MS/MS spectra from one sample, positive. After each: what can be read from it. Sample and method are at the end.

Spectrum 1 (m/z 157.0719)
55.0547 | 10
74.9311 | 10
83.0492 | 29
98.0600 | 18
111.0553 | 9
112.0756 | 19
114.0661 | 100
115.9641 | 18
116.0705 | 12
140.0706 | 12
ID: Ion C5H9N4O2+, likely [M+H]+ of C5H8N4O2; structure open. Elutes at 321 s.

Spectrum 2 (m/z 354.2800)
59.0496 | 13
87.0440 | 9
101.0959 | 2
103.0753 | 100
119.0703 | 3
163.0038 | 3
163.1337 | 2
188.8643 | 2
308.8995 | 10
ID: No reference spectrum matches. No formula scored well. Small ions: 103.0753 C5H11O2+, 87.0440 C4H7O2+, 59.0496 C3H7O+. Elutes at 335 s.

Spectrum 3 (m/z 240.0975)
70.0655 | 12 "C4H8N+"
89.0598 | 28 "C4H9O2+"
105.0337 | 22 "C7H5O+"
114.0662 | 100 "C4H8N3O+"
130.9742 | 11
140.0457 | 12 "C5H6N3O2+"
161.0520 | 12
176.9799 | 21
194.0925 | 34 "C9H12N3O2+ loss of CH2O2"
240.0978 | 95 "precursor"
ID: Tentative composition C10H14N3O4+. Confidence 0.52. Elutes at 384 s.

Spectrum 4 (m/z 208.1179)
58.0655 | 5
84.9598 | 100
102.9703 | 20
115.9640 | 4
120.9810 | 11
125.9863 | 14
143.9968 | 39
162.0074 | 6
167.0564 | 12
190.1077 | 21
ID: Tentative composition C8H18NO5+. This spectrum alone may not be enough to confirm it. Much of the strong signal is not assigned to this ion. Elutes at 385 s.

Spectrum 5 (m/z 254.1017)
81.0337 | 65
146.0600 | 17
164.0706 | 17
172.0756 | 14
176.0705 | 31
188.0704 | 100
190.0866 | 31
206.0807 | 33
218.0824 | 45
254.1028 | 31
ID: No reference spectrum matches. No formula scored well. Neutral losses: CH2O2 + H2O to 190.0866. Small ions: 81.0337 C5H5O+. Elutes at 463 s.

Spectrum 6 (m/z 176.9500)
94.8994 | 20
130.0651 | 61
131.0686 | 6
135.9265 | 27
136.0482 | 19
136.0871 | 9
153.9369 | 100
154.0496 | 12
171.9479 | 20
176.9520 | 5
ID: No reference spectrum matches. No formula scored well. Elutes at 517 s.

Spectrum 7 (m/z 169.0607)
95.0127 | 85 "C5H3O2+ loss of C2H6N2O"
100.0757 | 51
109.0761 | 71
114.0663 | 100
123.0551 | 46 "C6H7N2O+ loss of CH2O2"
124.0395 | 37 "C6H6NO2+ loss of CH3NO"
126.0549 | 28 "C6H8NO2+ loss of HNCO"
126.0773 | 40
127.0502 | 34 "C5H7N2O2+ loss of C2H2O"
169.0609 | 37 "precursor"
ID: Ion C7H9N2O3+, likely [M+H]+ of C7H8N2O3; structure open. Confidence 0.93. Elutes at 524 s.

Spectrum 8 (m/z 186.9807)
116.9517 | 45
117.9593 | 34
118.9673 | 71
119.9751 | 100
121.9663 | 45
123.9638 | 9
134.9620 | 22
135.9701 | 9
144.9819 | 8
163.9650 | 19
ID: Likely inorganic or metal-containing ion. Confidence 0.80. Elutes at 577 s.

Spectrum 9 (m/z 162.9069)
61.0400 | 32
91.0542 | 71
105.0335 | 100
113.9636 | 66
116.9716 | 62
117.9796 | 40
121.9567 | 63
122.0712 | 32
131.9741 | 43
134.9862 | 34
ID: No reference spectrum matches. No formula scored well. Elutes at 712 s.

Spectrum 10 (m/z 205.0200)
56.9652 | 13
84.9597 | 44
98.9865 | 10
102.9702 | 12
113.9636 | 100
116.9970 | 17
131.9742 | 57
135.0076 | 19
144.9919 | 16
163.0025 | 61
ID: Likely inorganic or metal-containing ion. Confidence 0.80. Elutes at 720 s.

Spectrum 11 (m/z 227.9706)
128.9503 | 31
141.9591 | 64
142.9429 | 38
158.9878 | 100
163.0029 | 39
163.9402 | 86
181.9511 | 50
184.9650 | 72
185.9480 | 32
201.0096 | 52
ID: Likely metal adduct ion. Confidence 0.51. Elutes at 746 s.

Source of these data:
Species: Homo sapiens
Mass spectrometer: Q Exactive
Preparation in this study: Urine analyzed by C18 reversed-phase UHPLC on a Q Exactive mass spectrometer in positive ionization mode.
Method: C18 RP-UHPLC positive mode, Q Exactive
Material: urine
Clinical group: type 1 diabetes
Dataset: SEED Grants - - Urine
Accession: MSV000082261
